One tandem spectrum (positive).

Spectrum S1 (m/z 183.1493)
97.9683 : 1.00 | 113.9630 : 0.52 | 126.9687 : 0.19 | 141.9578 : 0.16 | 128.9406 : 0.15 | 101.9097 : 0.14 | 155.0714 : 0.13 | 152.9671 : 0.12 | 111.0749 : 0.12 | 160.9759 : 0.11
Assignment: Unknown. It comes off at 52 s.

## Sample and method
MS platform: maXis
Run type: blank
Title: Cave Bacteria Metabolic Profiling
